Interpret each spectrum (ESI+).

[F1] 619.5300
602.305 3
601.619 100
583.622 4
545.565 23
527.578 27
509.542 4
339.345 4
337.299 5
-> The ion is C39H71O5+. A better scan would help confirm this. Much of the strong signal is not assigned to this ion. Observed at 22.6 min.

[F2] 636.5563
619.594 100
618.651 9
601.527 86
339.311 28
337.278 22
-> The ion is C39H74NO5+. Observed at 22.7 min.

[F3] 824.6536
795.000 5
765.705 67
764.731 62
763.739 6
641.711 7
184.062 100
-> Best ion formula, uncertain: C48H91NO7P+. A better scan would help confirm this. Much of the strong signal is not assigned to this ion. Observed at 22.7 min.

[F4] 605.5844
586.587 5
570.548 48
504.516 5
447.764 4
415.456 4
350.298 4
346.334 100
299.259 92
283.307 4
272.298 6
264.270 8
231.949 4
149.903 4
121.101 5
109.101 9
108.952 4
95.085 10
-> Mass differences fit H2O + NH3 to 570.548. By mass alone: 121.101 C9H13+, 109.101 C8H13+, 95.085 C7H11+. Observed at 22.7 min.

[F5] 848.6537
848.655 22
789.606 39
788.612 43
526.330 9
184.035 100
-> Best ion formula, uncertain: C50H91NO7P+. A better scan would help confirm this. Observed at 22.8 min.

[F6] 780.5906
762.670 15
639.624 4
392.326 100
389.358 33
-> Best ion formula, uncertain: C45H83NO7P+. A better scan would help confirm this. Observed at 22.8 min.

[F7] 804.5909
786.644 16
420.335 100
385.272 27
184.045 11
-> The ion is C47H83NO7P+. Class: Glycerophospholipids. A better scan would help confirm this. Observed at 22.9 min.

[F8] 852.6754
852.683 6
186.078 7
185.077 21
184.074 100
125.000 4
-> Likely the lipid PC O-42:5 (C50H92NO7P, [M+H]+). The selected precursor is its M+2 isotope peak. Observed at 23.0 min.

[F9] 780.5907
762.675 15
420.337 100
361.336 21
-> Best ion formula, uncertain: C45H83NO7P+. Observed at 23.1 min.

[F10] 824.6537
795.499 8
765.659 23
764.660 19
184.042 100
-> Best ion formula, uncertain: C48H91NO7P+. A better scan would help confirm this. Observed at 23.1 min.

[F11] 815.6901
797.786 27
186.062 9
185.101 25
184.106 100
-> Best ion formula, uncertain: C47H94N2O6P+. The selected precursor is its M+2 isotope peak. Observed at 23.2 min.

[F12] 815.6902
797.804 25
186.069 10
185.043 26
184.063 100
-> Tentatively the lipid SM 42:2;O2 (C47H93N2O6P, [M+H]+). The selected precursor is its M+2 isotope peak. Observed at 23.4 min.

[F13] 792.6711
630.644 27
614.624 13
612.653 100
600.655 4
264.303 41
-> The ion is C48H90NO7+. A better scan would help confirm this. Observed at 23.5 min.

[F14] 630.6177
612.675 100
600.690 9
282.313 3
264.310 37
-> The ion is C42H80NO2+. A better scan would help confirm this. Much of the strong signal is not assigned to this ion. Observed at 23.5 min.

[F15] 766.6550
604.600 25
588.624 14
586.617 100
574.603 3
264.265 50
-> The ion is C46H88NO7+. A better scan would help confirm this. Observed at 23.6 min.

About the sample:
Organism or sample type: Homo sapiens
Instrument: LTQ Velos ETD
Clinical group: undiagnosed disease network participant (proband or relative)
Method: LC-MS/MS lipidomics positive mode
Material: blood plasma
Study: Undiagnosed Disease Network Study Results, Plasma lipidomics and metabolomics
